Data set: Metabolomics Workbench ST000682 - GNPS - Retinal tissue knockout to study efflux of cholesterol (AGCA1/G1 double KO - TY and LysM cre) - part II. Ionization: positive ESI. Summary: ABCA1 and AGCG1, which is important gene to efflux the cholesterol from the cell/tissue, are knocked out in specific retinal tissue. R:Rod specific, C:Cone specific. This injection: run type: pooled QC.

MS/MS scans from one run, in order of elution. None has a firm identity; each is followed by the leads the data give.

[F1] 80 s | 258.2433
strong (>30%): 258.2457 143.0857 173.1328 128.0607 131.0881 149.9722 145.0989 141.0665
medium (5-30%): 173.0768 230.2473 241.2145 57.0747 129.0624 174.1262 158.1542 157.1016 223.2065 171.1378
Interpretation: Precursor loses CO to 230.2473, H2O + NH3 to 223.2065. Small ions: 158.1542 C9H20NO+. Formula: undetermined. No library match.

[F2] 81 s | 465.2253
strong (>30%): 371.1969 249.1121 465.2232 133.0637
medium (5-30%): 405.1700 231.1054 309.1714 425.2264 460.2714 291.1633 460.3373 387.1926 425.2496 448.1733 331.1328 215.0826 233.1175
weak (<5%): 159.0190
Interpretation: Best ion formula, uncertain: C28H33O6+. May be an in-source fragment.

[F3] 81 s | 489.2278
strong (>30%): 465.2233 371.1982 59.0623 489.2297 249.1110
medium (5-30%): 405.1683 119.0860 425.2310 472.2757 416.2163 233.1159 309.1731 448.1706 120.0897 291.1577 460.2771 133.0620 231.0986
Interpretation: Best ion formula, uncertain: C30H33O6+. May be an in-source fragment.

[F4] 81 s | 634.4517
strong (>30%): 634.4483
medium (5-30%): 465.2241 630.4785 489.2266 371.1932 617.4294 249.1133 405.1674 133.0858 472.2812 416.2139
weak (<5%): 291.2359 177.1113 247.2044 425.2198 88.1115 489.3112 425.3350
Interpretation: Best ion formula, uncertain: C33H64NO10+.

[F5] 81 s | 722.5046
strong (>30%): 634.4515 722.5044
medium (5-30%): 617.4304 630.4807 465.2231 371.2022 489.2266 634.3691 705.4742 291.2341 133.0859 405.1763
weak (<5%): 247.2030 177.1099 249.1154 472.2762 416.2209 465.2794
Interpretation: Best ion formula, uncertain: C37H72NO12+. A better scan would help confirm this.
Fragment ions: 722.5044 = precursor; 705.4742 = C37H69O12+ (NH3 lost); 634.4515 = C33H64NO10+ (C4H8O2 lost); 617.4304 = C36H59NO7+•; 371.2022 = C26H27O2+; 133.0859 = C6H13O3+

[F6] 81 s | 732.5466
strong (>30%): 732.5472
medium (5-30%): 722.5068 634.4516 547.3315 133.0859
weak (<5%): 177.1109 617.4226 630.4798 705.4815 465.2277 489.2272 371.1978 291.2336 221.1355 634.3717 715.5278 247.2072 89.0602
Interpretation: Best ion formula, uncertain: C36H78NO13+.
Fragment ions: 732.5472 = precursor; 634.4516 = C33H64NO10+ (C3H14O3 lost); 547.3315 = C24H51O13+ (C12H27N lost); 177.1109 = C8H17O4+; 133.0859 = C6H13O3+

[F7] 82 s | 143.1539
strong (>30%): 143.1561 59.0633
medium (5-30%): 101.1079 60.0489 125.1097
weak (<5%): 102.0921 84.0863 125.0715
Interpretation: Small ions: 101.1079 C5H13N2+. Formula: undetermined. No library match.

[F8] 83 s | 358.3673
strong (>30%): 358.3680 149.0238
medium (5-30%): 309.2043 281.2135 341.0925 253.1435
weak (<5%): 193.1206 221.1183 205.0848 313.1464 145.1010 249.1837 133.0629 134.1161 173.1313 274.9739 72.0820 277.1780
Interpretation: Ion formula C22H48NO2+; adduct and structure open. May be an in-source fragment.

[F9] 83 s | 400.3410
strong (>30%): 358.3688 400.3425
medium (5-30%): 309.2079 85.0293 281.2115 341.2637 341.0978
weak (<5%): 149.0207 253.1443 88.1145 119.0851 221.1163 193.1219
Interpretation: Ion formula C23H46NO4+; adduct and structure open. Much of the strong signal is not assigned to this ion.

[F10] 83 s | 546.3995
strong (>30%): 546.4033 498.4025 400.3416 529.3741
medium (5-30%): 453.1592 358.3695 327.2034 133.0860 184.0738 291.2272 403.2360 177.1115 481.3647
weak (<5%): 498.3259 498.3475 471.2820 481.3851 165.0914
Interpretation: Ion formula C29H56NO8+; adduct and structure open. A better scan would help confirm this.
Fragment ions: 546.4033 = precursor; 529.3741 = C29H53O8+ (NH3 lost); 400.3416 = C23H46NO4+ (C6H10O4 lost); 358.3695 = C22H48NO2+ (C7H8O6 lost); 327.2034 = C17H29NO5+•; 184.0738 = C9H12O4+•; 165.0914 = C10H13O2+

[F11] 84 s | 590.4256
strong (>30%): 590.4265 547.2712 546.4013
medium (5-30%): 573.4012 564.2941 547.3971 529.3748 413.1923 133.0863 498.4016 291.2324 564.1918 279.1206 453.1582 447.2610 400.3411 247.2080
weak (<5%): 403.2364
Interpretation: Best ion formula, uncertain: C31H60NO9+. A better scan would help confirm this.

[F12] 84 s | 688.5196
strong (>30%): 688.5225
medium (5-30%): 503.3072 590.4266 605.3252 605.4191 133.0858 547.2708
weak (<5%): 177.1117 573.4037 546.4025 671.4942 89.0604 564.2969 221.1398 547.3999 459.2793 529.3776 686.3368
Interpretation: Best ion formula, uncertain: C34H74NO12+. A better scan would help confirm this.
Fragment ions: 688.5225 = precursor; 671.4942 = C34H71O12+ (NH3 lost); 590.4266 = C31H60NO9+ (C3H14O3 lost); 503.3072 = C22H47O12+ (C12H27N lost); 459.2793 = C20H43O11+; 177.1117 = C8H17O4+; 133.0858 = C6H13O3+; 89.0604 = C4H9O2+

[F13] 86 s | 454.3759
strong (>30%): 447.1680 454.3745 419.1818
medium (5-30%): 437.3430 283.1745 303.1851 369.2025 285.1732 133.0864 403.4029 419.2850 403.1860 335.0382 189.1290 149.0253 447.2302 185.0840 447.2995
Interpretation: Small ions: 133.0864 C6H13O3+. Formula: undetermined. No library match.

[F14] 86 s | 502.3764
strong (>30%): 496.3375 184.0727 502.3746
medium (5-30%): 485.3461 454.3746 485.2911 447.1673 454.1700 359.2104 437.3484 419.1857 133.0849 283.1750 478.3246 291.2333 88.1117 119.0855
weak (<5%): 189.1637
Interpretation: Precursor loses NH3 to 485.3461. Small ions: 119.0855 C9H11+, 88.1117 C5H14N+. Formula: undetermined. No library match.

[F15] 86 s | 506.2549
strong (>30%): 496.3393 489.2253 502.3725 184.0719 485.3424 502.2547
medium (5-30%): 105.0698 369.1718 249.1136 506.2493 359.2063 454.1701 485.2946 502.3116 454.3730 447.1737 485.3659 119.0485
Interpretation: Precursor loses NH3 to 489.2253. Small ions: 105.0698 C8H9+. Formula: undetermined. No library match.

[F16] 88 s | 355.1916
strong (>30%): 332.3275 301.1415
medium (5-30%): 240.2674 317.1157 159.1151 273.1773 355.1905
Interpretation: Best ion formula, uncertain: C22H27O4+. Another ion of the same compound would help confirm this. Much of the strong signal is not assigned to this ion.

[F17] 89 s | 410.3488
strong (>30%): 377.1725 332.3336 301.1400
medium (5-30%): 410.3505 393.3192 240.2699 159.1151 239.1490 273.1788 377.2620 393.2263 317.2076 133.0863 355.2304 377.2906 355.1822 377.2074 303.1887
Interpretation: Best ion formula, uncertain: C21H48NO6+. A better scan would help confirm this. Much of the strong signal is not assigned to this ion.

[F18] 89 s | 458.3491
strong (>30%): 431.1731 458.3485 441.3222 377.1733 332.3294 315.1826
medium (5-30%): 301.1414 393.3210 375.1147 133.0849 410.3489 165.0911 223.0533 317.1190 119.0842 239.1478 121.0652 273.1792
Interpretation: Best ion formula, uncertain: C25H48NO6+. A better scan would help confirm this.

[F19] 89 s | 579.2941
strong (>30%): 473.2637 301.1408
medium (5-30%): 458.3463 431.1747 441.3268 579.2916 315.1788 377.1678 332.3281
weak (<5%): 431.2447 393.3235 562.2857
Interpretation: Best ion formula, uncertain: C32H44NaO8+.
Fragment ions: 579.2916 = precursor; 473.2637 = C29H38NaO4+ (C3H6O4 lost); 301.1408 = C16H22NaO4+

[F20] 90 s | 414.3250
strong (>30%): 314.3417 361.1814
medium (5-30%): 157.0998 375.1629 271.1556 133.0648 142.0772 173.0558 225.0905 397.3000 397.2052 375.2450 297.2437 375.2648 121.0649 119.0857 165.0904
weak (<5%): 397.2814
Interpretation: Small ions: 121.0649 C8H9O+, 119.0857 C9H11+. Formula: undetermined. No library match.

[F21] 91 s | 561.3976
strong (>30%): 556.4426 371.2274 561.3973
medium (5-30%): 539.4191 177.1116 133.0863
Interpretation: Best ion formula, uncertain: C28H58NaO9+. Much of the strong signal is not assigned to this ion.

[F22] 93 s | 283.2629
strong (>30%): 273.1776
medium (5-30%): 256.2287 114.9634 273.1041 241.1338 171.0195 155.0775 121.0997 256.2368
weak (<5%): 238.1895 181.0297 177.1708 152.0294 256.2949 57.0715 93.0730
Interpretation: Best ion formula, uncertain: C18H35O2+. The call may need more than this one scan. Much of the strong signal is not assigned to this ion.

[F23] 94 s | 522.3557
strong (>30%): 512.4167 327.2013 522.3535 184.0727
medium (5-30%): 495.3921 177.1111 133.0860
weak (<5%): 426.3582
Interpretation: Ion formula C26H53NO7P+; adduct and structure open.

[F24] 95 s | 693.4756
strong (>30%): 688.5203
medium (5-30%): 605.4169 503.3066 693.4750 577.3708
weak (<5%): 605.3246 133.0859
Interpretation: Best ion formula, uncertain: C34H70NaO12+. Another ion of the same compound would help confirm this. Much of the strong signal is not assigned to this ion.

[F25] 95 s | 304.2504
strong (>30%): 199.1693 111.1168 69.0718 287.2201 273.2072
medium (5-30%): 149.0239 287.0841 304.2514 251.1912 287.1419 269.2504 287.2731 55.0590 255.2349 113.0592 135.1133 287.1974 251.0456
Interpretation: [M+NH4]+ of C16H30O4; best candidate, uncertain: 2,2,4-Trimethyl-1,3-pentadienol diisobutyrate, CC(C)C(=O)OCC(C)(C)C(OC(=O)C(C)C)C(C)C. A better scan would help confirm this.
Chance of each structure for C16H30O4 [M+NH4]+: 2,2,4-Trimethyl-1,3-pentadienol diisobutyrate, CC(C)C(=O)OCC(C)(C)C(OC(=O)C(C)C)C(C)C: 54%; 2,4,4-trimethylpentane-1,3-diyl bis(2-methylpropanoate), CC(C)C(=O)OCC(C)C(OC(=O)C(C)C)C(C)(C)C: 4%; not listed: 42%
Fragment ions: 304.2514 = precursor; 287.2201 = C16H31O4+ (NH3 lost); 273.2072 = C15H29O4+ (CH5N lost); 199.1693 = C12H23O2+ (C4H11NO2 lost); 113.0592 = C6H9O2+ (C10H25NO2 lost); 111.1168 = C8H15+ (C8H19NO4 lost)
